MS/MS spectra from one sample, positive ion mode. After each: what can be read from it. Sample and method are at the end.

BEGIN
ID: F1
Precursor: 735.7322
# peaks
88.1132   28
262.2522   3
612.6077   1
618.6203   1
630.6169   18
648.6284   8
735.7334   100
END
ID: Fragments with one fitting formula: 88.1132 C5H14N+. Formula candidates: C47H95N2O3+, score 0.15. It comes off at 8.6 min.

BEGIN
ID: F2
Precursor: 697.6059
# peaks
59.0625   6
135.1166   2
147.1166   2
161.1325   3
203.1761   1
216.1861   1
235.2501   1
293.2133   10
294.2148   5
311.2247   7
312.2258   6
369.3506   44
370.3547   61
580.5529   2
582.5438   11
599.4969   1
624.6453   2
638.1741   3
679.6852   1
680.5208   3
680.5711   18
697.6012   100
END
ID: Likely inorganic or metal-containing ion. A better scan would help confirm this. It comes off at 8.7 min.

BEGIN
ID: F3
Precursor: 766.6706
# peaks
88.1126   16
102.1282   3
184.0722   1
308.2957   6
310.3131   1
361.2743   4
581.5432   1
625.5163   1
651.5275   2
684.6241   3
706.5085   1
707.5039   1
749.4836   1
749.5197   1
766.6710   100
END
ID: Fragments with one fitting formula: 102.1282 C6H16N+, 88.1126 C5H14N+. It comes off at 8.8 min.

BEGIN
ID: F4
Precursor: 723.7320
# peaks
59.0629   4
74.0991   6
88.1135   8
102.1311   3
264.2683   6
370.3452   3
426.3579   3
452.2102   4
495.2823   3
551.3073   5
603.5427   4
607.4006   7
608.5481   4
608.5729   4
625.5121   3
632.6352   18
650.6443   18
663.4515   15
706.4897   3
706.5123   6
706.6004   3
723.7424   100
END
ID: Peaks explained: 650.6443 C42H84NO3+, 264.2683 C18H34N+. Tentative composition C46H95N2O3+. It comes off at 8.9 min.

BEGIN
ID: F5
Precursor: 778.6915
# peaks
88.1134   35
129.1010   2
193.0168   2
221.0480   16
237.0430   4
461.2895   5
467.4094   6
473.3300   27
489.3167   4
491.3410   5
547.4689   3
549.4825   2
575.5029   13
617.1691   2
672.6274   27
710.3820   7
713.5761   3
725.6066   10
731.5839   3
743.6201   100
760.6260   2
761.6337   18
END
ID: Main product ions: 575.5029 C37H67O4+, 467.4094 C29H55O4+. Tentative composition C48H92NO6+. It comes off at 8.9 min.

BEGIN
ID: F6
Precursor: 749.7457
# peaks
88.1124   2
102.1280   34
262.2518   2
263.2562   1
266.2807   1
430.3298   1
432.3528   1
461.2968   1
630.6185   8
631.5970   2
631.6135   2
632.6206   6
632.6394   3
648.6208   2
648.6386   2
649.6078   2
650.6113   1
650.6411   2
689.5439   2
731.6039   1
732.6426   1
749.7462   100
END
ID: Fragments with one fitting formula: 102.1280 C6H16N+. Formula candidates: C48H97N2O3+, score 0.12. It comes off at 8.5 min.

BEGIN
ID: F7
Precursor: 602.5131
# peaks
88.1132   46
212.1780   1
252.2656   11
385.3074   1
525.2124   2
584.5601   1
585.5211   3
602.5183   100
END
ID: Fragments with one fitting formula: 88.1132 C5H14N+. Formula candidates: C38H68NO4+, score 0.24. It comes off at 8.9 min.

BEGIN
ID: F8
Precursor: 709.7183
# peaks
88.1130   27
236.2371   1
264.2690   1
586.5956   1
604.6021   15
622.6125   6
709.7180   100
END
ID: Fragments with one fitting formula: 88.1130 C5H14N+. Formula candidates: C45H93N2O3+, score 0.15. It comes off at 8.5 min.

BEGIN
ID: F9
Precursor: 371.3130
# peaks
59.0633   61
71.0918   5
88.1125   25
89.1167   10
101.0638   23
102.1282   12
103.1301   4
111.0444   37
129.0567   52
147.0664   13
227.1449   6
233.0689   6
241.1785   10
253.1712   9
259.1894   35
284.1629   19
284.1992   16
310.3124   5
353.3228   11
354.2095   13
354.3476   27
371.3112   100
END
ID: Fragments with one fitting formula: 102.1282 C6H16N+, 88.1125 C5H14N+. It comes off at 8.6 min.

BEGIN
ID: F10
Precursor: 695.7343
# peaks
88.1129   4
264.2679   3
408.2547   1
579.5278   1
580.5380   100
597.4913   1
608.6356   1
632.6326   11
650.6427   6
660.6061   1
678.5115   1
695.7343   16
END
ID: Likely inorganic or metal-containing ion. It comes off at 8.9 min.

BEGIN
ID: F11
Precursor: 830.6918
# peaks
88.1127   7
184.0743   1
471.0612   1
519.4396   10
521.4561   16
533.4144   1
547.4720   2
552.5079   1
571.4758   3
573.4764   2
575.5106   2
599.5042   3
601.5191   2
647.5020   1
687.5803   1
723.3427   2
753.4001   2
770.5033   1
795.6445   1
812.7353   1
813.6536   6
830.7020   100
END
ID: Tentative composition C51H92NO7+. A better scan would help confirm this. It comes off at 9.1 min.

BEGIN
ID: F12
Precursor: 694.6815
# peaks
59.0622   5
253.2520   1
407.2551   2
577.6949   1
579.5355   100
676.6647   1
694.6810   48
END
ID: Likely inorganic or metal-containing ion. It comes off at 8.7 min.

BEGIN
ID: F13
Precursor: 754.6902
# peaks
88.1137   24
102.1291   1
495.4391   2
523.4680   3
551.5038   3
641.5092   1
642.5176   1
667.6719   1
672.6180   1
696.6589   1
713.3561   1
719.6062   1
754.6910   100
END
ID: The ion is C46H92NO6+. A better scan would help confirm this. It comes off at 9.1 min.

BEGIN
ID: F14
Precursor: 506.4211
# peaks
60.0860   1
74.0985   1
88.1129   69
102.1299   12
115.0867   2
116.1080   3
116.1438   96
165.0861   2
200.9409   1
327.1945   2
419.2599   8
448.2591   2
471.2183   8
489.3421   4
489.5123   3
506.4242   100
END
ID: Fragments with one fitting formula: 116.1438 C7H18N+, 88.1129 C5H14N+. Formula candidates: C31H56NO4+, score 0.52. It comes off at 9.0 min.

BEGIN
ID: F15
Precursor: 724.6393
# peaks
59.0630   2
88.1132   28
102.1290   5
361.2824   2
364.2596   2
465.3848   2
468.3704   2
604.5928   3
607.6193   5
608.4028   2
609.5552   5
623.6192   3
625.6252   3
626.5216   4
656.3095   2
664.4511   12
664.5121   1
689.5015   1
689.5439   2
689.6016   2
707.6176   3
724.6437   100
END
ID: Losses from the precursor: NH3 to 707.6176. Fragments with one fitting formula: 102.1290 C6H16N+, 88.1132 C5H14N+. It comes off at 8.4 min.

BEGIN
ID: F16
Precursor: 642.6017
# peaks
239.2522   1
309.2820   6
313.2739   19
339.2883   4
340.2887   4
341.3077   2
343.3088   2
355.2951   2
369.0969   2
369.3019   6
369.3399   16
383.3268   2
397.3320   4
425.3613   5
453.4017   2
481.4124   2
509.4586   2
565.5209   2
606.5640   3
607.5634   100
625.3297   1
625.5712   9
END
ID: Formula candidates: C39H80NO5+, score 0.57. If right, neutral C39H76O5, [M+NH4]+. If C39H80NO5+: fragments: 607.5634 C39H75O4+, 313.2739 C19H37O3+. It comes off at 8.5 min.

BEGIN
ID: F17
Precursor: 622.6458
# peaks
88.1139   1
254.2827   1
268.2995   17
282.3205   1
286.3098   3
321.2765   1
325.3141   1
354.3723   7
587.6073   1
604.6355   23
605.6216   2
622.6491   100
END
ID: Losses from the precursor: H2O to 604.6355. Peaks explained: 605.6216 C41H81O2+, 354.3723 C23H48NO+, 286.3098 C18H40NO+, 268.2995 C18H38N+. C41H84NO2+; most likely C41H83NO2 as [M+H]+. No structure assigned. Class: Fatty Acyls. It comes off at 9.1 min.
Structure candidates for C41H83NO2 [M+H]+, most likely first: 19% CCCCCCCCCCCCCCCCCCCCCCC(=O)NC(C)C(O)CCCCCCCCCCCCCCC (in silico); 81% other

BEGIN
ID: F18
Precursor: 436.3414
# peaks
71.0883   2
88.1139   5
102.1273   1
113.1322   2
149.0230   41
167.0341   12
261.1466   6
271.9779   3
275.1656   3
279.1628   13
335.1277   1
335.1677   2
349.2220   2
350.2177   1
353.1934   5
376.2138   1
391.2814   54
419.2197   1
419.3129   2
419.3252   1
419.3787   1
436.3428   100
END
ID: The ion is C26H46NO4+. A better scan would help confirm this. It comes off at 8.4 min.

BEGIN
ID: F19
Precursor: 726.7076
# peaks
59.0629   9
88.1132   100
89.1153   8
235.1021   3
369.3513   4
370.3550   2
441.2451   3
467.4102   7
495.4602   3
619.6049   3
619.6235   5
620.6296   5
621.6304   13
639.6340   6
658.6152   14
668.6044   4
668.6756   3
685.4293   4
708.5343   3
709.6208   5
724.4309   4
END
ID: Tentative composition C49H92NO2+. A better scan would help confirm this. It comes off at 8.7 min.

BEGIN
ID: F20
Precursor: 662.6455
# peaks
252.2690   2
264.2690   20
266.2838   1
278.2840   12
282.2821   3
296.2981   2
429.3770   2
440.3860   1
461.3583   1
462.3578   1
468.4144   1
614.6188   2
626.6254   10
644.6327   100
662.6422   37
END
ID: Losses from the precursor: 2 H2O to 626.6254. Fragments: 644.6327 C43H82NO2+, 264.2690 C18H34N+. A weak lead: Cer 43:2;O2, C43H83NO3, [M+H]+. It comes off at 8.6 min.

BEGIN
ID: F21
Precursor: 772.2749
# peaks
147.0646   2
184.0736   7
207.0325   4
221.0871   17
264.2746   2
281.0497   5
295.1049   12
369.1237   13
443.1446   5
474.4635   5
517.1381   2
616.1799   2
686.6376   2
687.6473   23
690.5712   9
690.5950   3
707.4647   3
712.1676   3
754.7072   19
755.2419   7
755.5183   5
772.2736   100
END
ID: Likely siloxane background ion. A better scan would help confirm this. It comes off at 9.1 min.

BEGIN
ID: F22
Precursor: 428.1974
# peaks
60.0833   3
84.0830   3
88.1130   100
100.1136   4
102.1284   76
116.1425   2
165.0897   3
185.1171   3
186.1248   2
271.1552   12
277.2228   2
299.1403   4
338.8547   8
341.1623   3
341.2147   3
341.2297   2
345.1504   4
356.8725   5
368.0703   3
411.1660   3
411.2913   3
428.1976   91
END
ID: Fragments with one fitting formula: 102.1284 C6H16N+, 88.1130 C5H14N+. It comes off at 8.8 min.

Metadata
Sample origin: Homo sapiens
Sample metadata: clinical group: healthy control; method: reversed-phase LC-MS, positive mode, QTOF; material: plasma; treatment: rest
Data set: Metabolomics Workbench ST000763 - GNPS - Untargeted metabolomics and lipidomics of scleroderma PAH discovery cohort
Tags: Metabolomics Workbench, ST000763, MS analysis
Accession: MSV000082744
